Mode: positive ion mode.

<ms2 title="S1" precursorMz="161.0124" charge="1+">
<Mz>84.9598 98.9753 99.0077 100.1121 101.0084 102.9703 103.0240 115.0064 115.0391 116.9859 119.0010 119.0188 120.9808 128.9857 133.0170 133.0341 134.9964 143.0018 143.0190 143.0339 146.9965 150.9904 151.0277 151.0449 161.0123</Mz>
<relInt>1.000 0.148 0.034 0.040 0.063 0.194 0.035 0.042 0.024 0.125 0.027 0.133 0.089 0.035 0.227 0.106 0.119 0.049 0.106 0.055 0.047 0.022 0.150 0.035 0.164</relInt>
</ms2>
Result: Probably not a sample metabolite as such: magnesium adduct ion, MgC4H9O3S+. RT 0.4 min.

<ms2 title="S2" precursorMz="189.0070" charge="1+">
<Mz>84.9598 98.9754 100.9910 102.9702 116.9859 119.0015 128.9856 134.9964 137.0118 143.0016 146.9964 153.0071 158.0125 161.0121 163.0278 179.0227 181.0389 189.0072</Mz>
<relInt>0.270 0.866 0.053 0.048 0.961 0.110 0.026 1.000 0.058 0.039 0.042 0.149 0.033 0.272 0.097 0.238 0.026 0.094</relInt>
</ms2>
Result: Probably not a sample metabolite as such: calcium adduct ion, CaC5H9O5+. RT 0.4 min.

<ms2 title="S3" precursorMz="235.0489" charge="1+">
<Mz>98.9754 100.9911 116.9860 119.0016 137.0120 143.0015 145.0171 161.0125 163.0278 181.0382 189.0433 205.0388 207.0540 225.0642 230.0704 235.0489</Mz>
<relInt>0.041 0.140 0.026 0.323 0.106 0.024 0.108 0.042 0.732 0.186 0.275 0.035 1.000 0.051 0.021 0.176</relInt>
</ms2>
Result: Reads as metal adduct ion. RT 0.4 min.

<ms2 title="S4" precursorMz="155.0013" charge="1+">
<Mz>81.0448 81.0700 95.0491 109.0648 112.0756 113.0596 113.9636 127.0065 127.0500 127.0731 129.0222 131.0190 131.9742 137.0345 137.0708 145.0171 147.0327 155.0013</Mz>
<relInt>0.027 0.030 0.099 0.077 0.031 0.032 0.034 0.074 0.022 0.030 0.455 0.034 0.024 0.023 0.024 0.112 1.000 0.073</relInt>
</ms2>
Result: No formula scored well. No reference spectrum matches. RT 0.5 min.

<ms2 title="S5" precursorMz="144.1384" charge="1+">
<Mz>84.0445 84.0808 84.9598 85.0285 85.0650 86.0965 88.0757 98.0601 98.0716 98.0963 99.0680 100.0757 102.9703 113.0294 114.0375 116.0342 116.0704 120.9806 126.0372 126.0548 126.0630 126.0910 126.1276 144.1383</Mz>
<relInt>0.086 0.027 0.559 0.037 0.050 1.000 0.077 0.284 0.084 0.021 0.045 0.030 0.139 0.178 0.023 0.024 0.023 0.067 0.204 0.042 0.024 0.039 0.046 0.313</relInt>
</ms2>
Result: C8H18NO+; most likely C8H17NO as [M+H]+. No structure assigned. RT 0.5 min.

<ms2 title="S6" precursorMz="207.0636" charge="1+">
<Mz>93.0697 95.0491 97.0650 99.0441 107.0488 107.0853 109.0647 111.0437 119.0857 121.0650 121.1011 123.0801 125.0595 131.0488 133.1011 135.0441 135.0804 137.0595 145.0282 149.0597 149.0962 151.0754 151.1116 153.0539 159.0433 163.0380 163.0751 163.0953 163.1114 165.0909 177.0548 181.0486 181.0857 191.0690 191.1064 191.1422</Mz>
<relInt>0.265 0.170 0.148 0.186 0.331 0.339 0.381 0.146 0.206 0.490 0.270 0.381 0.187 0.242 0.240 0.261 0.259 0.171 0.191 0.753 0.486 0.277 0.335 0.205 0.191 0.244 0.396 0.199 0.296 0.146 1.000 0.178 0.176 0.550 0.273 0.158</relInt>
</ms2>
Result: Ion formula probably C11H11O4+. RT 0.7 min.
Peak formulas, by exact mass: 181.0486 = C9H9O4+ (loss of C2H2); 177.0548 = C10H9O3+ (loss of CH2O); 163.0751 = C10H11O2+ (loss of CO2); 163.0380 = C9H7O3+ (loss of C2H4O); 159.0433 = C10H7O2+ (loss of CH4O2); 153.0539 = C8H9O3+ (loss of C3H2O); 151.0754 = C9H11O2+ (loss of C2O2); 149.0597 = C9H9O2+ (loss of C2H2O2); 145.0282 = C9H5O2+ (loss of C2H6O2); 137.0595 = C8H9O2+ (loss of C3H2O2); 135.0441 = C8H7O2+ (loss of C3H4O2); 131.0488 = C9H7O+ (loss of C2H4O3); 125.0595 = C7H9O2+ (loss of C4H2O2); 121.0650 = C8H9O+ (loss of C3H2O3); 119.0857 = C9H11+ (loss of C2O4); 111.0437 = C6H7O2+ (loss of C5H4O2); 109.0647 = C7H9O+ (loss of C4H2O3); 107.0853 = C8H11+ (loss of C3O4); 107.0488 = C7H7O+ (loss of C4H4O3); 99.0441 = C5H7O2+ (loss of C6H4O2); 95.0491 = C6H7O+ (loss of C5H4O3); 93.0697 = C7H9+ (loss of C4H2O4)

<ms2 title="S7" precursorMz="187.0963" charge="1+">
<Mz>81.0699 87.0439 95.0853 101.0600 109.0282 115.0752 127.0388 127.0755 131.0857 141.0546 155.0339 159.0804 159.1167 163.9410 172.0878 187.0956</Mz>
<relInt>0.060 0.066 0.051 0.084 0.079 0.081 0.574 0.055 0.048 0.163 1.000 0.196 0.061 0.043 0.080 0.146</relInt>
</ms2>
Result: Ion formula probably C9H15O4+. RT 1.5 min.

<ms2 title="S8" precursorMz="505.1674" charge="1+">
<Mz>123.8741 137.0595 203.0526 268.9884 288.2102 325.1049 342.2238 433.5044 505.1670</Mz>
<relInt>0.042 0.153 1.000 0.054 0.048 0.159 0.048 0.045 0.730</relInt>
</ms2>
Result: [M+Na]+ of C23H30O11; a weak lead is Hovetrichoside A, COc1cc(C(CO)C(OC2OC(CO)C(O)C(O)C2O)c2ccc(O)c(OC)c2)ccc1O or something close to it. Likely class: Stilbenes. RT 1.9 min.
Possible structures for C23H30O11 [M+Na]+ (probability): Hovetrichoside A, COc1cc(C(CO)C(OC2OC(CO)C(O)C(O)C2O)c2ccc(O)c(OC)c2)ccc1O, p=0.60; other, p=0.40
Peak formulas, by exact mass: 505.1670 = C23H30NaO11+ (precursor); 325.1049 = C17H18NaO5+ (loss of C6H12O6); 203.0526 = C6H12NaO6+; 137.0595 = C8H9O2+

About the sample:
Organism listed for the study: Homo sapiens
Acquired on: Q Exactive
Material: surface swab
Extract: ethanol
Setting: house
Study: Homechem LCMS data
Accession: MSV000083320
